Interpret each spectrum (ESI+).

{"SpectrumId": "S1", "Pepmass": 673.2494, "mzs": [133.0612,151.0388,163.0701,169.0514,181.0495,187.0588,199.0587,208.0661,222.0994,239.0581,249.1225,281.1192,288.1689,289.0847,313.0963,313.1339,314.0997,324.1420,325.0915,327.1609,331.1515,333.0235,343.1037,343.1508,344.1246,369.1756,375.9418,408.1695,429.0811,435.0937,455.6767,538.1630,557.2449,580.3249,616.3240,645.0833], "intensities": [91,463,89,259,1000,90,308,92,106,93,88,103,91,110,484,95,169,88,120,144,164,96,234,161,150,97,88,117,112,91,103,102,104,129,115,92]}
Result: C34H41O14+; most likely C34H40O14 as [M+H]+. No structure assigned. Class: Tannins. This scan alone may not settle the call. Observed at 3.5 min.

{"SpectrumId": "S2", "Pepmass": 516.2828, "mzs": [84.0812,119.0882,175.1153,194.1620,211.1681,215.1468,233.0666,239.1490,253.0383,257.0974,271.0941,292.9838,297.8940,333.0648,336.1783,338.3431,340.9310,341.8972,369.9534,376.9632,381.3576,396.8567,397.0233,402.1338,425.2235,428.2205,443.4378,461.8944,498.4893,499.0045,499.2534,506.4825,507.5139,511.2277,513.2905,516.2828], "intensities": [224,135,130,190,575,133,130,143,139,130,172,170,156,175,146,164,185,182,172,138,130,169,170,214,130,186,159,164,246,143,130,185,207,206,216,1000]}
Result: Neutral losses: NH3 to 499.2534, C3H9NO2 to 425.2235. Low-mass fragments fit 84.0812 C5H10N+. Possible markers: 84.0812 (lysine or pipecolate immonium). Observed at 3.4 min.

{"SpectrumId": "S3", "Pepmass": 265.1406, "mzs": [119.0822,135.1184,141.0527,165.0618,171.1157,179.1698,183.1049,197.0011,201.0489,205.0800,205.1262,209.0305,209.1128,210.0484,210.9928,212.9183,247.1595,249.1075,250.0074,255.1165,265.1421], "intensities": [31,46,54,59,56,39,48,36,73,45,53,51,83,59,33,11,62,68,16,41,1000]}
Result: Neutral losses: C6H10O4 to 119.0822. Low-mass fragments fit 135.1184 C10H15+. Observed at 3.1 min.

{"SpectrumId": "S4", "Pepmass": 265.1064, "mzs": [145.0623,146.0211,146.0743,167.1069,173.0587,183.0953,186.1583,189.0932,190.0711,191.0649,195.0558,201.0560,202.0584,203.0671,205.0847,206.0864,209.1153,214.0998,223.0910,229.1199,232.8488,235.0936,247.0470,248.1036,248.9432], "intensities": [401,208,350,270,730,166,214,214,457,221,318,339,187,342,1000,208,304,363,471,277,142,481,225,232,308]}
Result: Neutral losses: CH2O to 235.0936, C2H4O2 to 205.0847. Tentative composition C14H17O5+. Observed at 3.1 min.

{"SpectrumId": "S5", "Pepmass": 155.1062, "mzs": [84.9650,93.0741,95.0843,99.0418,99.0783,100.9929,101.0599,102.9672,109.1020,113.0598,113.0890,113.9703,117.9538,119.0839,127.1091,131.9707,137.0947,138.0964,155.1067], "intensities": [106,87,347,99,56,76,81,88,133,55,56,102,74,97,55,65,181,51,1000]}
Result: Neutral losses: H2O to 137.0947, 2 H2O to 119.0839, CH2O2 to 109.1020, C2H4O2 to 95.0843. Composition C9H15O2+; not identified further. This scan alone may not settle the call. Observed at 3.5 min.

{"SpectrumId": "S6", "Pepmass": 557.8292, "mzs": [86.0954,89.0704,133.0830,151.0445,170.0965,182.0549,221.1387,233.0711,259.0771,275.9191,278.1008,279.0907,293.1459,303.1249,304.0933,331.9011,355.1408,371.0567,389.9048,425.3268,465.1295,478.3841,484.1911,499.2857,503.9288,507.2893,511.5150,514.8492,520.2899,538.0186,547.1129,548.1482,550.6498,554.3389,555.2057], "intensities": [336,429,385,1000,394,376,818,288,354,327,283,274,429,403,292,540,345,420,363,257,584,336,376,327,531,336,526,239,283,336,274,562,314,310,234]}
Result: Low-mass fragments fit 89.0704 C3H9N2O+, 86.0954 C5H12N+. Possible markers: 86.0954 (leucine or isoleucine immonium). Observed at 3.5 min.

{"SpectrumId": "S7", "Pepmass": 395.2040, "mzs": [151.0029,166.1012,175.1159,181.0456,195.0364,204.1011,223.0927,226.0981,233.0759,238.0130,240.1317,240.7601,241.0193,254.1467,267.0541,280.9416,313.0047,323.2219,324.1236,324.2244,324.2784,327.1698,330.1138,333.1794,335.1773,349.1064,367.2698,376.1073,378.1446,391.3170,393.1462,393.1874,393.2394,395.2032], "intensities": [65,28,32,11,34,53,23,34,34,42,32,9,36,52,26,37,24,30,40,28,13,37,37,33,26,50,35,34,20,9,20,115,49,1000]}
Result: Tentative composition C19H32NaO7+. This ion alone may not settle the call. Observed at 3.1 min.

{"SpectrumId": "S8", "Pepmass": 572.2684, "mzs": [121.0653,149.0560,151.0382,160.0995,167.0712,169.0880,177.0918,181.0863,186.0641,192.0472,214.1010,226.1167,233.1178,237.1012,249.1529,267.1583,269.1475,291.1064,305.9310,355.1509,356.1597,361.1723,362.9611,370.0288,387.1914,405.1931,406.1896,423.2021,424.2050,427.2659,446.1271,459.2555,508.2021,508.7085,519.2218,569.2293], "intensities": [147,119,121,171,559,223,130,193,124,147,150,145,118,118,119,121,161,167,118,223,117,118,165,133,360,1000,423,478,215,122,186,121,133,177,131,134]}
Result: Tentative composition C27H42NO12+. This scan alone may not settle the call. Observed at 3.0 min.

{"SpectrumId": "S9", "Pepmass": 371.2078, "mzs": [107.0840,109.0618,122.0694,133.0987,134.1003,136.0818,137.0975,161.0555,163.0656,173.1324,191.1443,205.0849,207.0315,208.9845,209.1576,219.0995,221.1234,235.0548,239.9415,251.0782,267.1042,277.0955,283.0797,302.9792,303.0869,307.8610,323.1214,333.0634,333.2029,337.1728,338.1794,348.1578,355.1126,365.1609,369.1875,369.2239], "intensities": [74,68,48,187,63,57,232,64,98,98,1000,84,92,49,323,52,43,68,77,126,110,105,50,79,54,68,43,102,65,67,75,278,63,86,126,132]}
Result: Neutral losses: C6H10O5 to 209.1576, C6H12O6 to 191.1443. Tentative composition C19H31O7+. Observed at 3.0 min.

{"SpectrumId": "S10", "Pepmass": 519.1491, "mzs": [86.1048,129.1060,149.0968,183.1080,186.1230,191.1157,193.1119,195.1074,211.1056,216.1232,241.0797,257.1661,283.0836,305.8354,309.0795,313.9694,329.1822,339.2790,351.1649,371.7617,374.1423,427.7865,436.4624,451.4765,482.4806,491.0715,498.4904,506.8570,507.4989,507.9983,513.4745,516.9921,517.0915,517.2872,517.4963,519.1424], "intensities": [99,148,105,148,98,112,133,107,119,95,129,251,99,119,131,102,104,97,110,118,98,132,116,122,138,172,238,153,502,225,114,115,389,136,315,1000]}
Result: Composition C23H28NaO12+; not identified further. This ion alone may not settle the call. Some main peaks are unassigned, so the spectrum may be mixed. Observed at 3.3 min.

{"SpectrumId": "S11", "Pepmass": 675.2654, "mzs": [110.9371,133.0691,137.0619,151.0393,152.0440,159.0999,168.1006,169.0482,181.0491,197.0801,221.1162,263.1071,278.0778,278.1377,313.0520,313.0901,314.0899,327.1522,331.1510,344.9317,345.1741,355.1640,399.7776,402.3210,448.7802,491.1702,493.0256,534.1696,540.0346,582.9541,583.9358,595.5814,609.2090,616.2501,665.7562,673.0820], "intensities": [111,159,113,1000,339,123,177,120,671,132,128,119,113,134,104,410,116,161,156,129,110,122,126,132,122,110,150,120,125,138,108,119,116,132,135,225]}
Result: Peaks explained: 313.0901 C14H17O8+, 181.0491 C9H9O4+, 151.0393 C8H7O3+. Tentative composition C34H43O14+. Observed at 3.5 min.
Candidates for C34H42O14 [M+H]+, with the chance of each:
COc1cc(CC(CO)C(CO)Cc2ccc(OC3OC(COC(=O)c4ccc(O)c(OC)c4)C(O)C(O)C3O)c(OC)c2)ccc1O (14%)
none of these (86%)

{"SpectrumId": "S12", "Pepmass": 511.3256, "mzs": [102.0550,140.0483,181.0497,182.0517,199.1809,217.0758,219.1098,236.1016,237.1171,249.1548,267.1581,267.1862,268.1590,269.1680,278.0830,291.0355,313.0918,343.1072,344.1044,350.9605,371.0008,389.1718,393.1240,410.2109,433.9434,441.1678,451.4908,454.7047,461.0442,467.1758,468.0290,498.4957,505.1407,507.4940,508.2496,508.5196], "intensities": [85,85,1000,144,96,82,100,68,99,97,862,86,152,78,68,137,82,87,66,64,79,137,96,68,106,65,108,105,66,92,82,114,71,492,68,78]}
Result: Tentative composition C26H48NaO8+. This ion alone may not settle the call. Observed at 3.0 min.

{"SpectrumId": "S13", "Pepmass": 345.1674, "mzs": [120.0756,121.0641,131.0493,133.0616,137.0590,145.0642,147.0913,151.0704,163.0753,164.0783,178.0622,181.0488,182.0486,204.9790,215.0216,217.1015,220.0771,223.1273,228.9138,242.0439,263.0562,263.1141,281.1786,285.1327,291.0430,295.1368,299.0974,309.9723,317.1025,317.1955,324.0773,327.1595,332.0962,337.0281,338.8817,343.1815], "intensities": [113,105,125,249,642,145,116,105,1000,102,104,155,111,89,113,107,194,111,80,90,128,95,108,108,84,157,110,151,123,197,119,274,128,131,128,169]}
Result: Neutral losses: H2O to 327.1595. C20H25O5+; most likely C20H24O5 as [M+H]+. No structure assigned. Observed at 3.0 min.

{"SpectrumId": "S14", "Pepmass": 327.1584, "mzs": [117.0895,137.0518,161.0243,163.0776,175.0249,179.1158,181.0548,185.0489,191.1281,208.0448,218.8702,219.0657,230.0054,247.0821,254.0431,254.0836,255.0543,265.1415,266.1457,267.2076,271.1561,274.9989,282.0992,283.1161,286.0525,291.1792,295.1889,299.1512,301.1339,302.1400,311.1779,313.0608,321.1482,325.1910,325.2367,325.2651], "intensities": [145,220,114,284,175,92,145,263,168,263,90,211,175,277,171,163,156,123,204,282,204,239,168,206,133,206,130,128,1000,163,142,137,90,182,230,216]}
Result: Neutral losses: HCl to 291.1792, C2H7N to 282.0992. Observed at 3.0 min.

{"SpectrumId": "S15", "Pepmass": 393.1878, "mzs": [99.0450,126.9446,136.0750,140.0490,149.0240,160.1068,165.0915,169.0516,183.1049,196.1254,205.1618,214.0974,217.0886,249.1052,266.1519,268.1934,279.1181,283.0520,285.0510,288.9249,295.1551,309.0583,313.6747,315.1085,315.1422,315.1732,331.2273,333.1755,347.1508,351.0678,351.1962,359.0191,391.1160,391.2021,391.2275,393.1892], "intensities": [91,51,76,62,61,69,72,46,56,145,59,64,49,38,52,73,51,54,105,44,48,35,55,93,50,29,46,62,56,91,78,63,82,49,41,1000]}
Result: Neutral losses: C6H6 to 315.1422. Tentative composition C19H30NaO7+. This ion alone may not settle the call. Observed at 3.0 min.

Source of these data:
Species: Homo sapiens
Acquired on: maXis
Preparation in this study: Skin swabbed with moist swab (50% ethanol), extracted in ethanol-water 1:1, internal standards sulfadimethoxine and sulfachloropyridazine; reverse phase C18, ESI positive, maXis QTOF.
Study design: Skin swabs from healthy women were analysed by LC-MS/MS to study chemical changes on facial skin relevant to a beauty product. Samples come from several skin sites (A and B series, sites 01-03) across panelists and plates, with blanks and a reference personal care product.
Extract: ethanol-water 1:1
Material: facial skin swab
Clinical group: healthy
Method: C18 reverse phase, ESI positive, maXis
Project: Shiseido skin samples
Keywords: skin, beauty products
